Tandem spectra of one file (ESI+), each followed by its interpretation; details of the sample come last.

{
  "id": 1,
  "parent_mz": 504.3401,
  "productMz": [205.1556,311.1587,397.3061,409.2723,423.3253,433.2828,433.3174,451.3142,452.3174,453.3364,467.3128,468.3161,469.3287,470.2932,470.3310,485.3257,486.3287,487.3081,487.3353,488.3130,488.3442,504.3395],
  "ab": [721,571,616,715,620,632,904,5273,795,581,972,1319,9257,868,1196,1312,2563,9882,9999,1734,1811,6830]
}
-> Mass differences fit H2O to 486.3287, 2 H2O to 468.3161. Elutes at 190 s.

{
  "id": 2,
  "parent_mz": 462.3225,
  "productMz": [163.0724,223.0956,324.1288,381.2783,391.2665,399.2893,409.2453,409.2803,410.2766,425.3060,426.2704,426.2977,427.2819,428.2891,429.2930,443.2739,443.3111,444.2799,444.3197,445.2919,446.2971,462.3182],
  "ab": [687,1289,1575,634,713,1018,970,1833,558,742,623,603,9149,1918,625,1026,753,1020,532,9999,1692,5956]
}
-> Tentative composition C27H44NO5+. Elutes at 190 s.

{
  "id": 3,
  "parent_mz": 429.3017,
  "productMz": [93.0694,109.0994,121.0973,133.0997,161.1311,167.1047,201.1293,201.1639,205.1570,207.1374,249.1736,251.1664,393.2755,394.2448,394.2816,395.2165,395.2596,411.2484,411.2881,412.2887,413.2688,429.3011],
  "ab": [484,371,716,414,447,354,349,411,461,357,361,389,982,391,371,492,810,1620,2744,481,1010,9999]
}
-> Composition C27H41O4+; not identified further. Elutes at 191 s.

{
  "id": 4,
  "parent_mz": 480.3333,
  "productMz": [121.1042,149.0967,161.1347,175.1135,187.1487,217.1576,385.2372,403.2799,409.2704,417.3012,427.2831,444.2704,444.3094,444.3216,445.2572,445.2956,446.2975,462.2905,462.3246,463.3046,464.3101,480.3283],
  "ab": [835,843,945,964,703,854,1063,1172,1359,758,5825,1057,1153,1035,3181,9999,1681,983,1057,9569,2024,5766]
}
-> Mass differences fit NH3 to 463.3046, H2O + NH3 to 445.2956, 2 H2O to 444.3094. Small ions: 149.0967 C10H13O+. Elutes at 193 s.

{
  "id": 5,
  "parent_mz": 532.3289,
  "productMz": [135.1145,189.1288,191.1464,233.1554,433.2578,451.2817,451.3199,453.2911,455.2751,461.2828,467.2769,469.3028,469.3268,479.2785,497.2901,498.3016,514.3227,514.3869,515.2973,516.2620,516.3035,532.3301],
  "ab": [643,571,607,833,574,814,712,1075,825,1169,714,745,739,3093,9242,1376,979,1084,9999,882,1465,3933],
  "assignment": ["","","","","C25H37O6+","C29H39O4+","","","","","C29H39O5+","","","C30H39O5+","C30H41O6+","","","","C30H43O7+","","","C30H46NO7+ (precursor)"]
}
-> Tentative composition C30H46NO7+. Elutes at 193 s.

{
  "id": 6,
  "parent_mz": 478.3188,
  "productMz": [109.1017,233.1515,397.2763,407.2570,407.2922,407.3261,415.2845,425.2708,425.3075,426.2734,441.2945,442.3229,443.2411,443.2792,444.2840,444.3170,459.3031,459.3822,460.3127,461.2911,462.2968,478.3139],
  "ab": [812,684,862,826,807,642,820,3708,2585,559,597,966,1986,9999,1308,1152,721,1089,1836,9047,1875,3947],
  "assignment": ["C8H13+","","","C27H35O3+","","","C26H39O4+","C27H37O4+","","","","","","C27H39O5+","","","","","","C27H41O6+","","C27H44NO6+ (precursor)"]
}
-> C27H44NO6+; most likely C27H40O6 as [M+NH4]+. No structure assigned. Elutes at 194 s.
Structure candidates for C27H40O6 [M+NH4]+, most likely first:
Lucidenic acid N, CC(CCC(=O)O)C1CC(=O)C2(C)C3=C(C(=O)CC12C)C1(C)CCC(O)C(C)(C)C1CC3O: 16%
Porrigenin C, CC1CCC2(OC1)OC1CC3C4CC(O)C5CC(O)C(=O)CC5(C)C4CC(=O)C3(C)C1C2C: 4%
none of these: 80%

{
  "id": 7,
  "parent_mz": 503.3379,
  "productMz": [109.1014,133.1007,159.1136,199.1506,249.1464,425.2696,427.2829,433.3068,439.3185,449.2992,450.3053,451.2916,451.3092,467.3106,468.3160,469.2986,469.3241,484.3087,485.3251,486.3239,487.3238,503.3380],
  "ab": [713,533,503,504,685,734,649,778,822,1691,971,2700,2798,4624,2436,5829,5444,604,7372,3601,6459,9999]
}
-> Tentative composition C30H47O6+. Elutes at 195 s.

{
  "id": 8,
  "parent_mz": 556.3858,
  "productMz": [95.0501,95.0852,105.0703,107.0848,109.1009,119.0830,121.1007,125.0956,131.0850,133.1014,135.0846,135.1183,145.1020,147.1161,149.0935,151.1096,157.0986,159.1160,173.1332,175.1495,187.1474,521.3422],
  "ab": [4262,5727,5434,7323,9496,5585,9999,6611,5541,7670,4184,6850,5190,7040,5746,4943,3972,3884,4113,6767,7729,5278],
  "assignment": ["C6H7O+","C7H11+","C8H9+","C8H11+","C8H13+","","","C8H13O+","C10H11+","","","","C11H13+","C11H15+","","","","C12H15+","C13H17+","","C14H19+",""]
}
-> C30H54NO8+; most likely C30H50O8 as [M+NH4]+. No structure assigned. A better scan would help confirm this. Elutes at 196 s.

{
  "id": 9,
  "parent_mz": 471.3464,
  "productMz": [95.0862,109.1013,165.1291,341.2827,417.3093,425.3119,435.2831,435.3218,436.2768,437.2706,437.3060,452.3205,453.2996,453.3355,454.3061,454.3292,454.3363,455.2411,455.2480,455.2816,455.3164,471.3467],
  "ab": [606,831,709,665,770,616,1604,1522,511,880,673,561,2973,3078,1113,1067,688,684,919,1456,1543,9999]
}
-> Composition C30H47O4+; not identified further. A better scan would help confirm this. Elutes at 197 s.

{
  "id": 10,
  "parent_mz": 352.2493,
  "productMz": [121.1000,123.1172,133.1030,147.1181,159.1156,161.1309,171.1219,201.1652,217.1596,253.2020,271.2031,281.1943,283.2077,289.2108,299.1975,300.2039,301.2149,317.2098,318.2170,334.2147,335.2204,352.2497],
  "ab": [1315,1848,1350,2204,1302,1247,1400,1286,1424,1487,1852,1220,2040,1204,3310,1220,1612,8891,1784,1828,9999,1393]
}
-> Composition C20H34NO4+; not identified further. Elutes at 197 s.

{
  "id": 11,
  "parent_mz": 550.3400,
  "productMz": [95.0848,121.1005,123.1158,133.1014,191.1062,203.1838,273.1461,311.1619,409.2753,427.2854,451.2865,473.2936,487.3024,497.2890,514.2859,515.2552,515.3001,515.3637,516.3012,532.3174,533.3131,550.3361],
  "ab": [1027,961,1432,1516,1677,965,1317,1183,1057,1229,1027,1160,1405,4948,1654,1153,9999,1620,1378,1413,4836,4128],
  "assignment": ["C7H11+","","","","C12H15O2+","","","","C27H37O3+","C27H39O4+","C29H39O4+","","C29H43O6+","C30H41O6+","","","C30H43O7+","","","","C30H45O8+","C30H48NO8+ (precursor)"]
}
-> Tentative composition C30H48NO8+. Elutes at 198 s.

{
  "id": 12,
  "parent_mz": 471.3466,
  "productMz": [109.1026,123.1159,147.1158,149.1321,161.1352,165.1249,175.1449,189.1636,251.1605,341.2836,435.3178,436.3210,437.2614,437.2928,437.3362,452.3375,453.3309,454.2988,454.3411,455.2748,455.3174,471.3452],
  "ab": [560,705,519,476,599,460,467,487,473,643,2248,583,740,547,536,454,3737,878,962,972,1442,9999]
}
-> Composition C30H47O4+; not identified further. A better scan would help confirm this. Elutes at 199 s.

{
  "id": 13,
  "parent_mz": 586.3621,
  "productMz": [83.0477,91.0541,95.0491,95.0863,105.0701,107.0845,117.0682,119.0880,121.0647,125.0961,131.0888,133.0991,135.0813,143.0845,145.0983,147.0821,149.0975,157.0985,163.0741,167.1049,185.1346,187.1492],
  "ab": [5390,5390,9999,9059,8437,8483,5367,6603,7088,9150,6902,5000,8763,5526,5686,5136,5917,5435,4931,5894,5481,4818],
  "assignment": ["","C7H7+","C6H7O+","C7H11+","C8H9+","C8H11+","","","C8H9O+","C8H13O+","","","C9H11O+","C11H11+","","","","","","","","C14H19+"]
}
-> Composition C30H52NO10+; not identified further. A better scan would help confirm this. Elutes at 200 s.

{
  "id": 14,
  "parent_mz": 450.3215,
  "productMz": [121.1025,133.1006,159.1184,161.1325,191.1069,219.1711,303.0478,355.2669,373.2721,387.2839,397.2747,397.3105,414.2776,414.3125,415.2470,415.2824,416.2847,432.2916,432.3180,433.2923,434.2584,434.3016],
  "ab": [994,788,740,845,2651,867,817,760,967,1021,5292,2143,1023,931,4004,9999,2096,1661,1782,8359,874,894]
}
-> Formula candidates: C26H44NO5+ (score 0.49, explains 53%). Mass differences fit NH3 to 433.2923, H2O + NH3 to 415.2824. Elutes at 200 s.

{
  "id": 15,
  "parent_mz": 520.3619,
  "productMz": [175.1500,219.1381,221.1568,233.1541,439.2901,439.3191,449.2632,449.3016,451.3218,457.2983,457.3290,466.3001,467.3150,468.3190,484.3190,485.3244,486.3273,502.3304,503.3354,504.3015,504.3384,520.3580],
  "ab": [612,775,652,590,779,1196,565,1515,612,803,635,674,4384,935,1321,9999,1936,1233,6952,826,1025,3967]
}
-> Mass differences fit NH3 to 503.3354, H2O + NH3 to 485.3244. Elutes at 201 s.

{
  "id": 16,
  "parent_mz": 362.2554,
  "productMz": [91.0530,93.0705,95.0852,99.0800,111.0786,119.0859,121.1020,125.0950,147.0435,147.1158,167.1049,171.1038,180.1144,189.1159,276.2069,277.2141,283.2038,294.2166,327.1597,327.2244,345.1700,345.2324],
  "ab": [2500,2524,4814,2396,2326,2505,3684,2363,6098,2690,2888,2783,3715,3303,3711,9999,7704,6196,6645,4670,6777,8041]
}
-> Composition C18H36NO6+; not identified further. A better scan would help confirm this. Elutes at 202 s.

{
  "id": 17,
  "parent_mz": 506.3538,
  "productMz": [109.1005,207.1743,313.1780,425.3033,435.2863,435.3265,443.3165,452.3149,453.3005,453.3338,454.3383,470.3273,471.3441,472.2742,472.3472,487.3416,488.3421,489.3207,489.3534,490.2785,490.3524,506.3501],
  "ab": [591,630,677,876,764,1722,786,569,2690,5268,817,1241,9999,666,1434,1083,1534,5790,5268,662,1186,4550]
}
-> Mass differences fit H2O to 488.3421. Small ions: 109.1005 C8H13+. Elutes at 202 s.

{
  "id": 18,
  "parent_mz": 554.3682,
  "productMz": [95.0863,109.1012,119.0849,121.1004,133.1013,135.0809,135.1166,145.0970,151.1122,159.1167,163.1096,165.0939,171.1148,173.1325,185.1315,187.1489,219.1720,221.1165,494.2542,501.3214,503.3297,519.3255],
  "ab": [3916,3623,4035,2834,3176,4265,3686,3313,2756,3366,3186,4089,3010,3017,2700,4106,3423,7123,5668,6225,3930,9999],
  "assignment": ["C7H11+","C8H13+","C9H11+","","","C9H11O+","","","C10H15O+","C12H15+","","","","C13H17+","C14H17+","C14H19+","","C13H17O3+","","C30H45O6+","",""]
}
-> Tentative composition C30H52NO8+. Another ion of the same compound would help confirm this. Elutes at 203 s.

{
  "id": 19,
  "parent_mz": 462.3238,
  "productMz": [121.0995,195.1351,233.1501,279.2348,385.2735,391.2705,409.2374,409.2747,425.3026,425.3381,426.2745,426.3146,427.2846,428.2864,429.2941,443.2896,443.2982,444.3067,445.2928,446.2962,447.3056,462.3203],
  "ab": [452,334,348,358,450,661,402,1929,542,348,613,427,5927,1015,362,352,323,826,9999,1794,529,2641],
  "assignment": ["","","","","C25H37O3+","","","C27H37O3+","","","","","C27H39O4+","","","","","","C27H41O5+","","","C27H44NO5+ (precursor)"]
}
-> C27H44NO5+; most likely C27H40O5 as [M+NH4]+. No structure assigned. Elutes at 204 s.

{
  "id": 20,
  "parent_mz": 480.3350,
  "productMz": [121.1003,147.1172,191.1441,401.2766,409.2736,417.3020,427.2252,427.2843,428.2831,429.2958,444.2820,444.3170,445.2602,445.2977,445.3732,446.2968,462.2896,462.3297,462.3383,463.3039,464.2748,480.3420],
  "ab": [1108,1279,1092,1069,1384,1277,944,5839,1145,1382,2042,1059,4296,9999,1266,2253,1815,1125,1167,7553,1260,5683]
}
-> Mass differences fit H2O + NH3 to 445.2977. Small ions: 147.1172 C11H15+. Elutes at 204 s.

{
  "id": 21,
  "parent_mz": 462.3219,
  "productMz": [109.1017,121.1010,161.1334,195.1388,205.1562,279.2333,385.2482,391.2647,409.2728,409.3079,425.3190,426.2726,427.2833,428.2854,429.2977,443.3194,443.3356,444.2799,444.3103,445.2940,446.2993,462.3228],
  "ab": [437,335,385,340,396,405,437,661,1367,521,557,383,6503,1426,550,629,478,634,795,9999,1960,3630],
  "assignment": ["C8H13+","","","","","C18H31O2+","","C27H35O2+","C27H37O3+","","","","C27H39O4+","","","","","","C27H42NO4+","C27H41O5+","","C27H44NO5+ (precursor)"]
}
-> C27H44NO5+; most likely C27H40O5 as [M+NH4]+. No structure assigned. Elutes at 205 s.

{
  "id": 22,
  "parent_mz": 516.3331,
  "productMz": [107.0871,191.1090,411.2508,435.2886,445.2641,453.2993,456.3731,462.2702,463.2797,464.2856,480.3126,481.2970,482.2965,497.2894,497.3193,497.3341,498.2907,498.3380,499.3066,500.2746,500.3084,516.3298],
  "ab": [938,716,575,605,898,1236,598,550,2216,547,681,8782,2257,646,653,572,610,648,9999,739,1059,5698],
  "assignment": ["","","C26H35O4+","C29H39O3+","","C29H41O4+","","","","","C30H42NO4+","C30H41O5+","","","","","","","C30H43O6+","","","C30H46NO6+ (precursor)"]
}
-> C30H46NO6+; most likely C30H42O6 as [M+NH4]+. No structure assigned. Elutes at 205 s.

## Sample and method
Source given for the study: eudicotyledons
Instrument: Maxis II q-TOF
Preparation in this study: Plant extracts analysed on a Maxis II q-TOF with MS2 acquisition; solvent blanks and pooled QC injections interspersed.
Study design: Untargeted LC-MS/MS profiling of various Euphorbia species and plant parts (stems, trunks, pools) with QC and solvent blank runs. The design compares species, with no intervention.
Title: Various plant parts
Tags: Euphorbia, LC-MS
MassIVE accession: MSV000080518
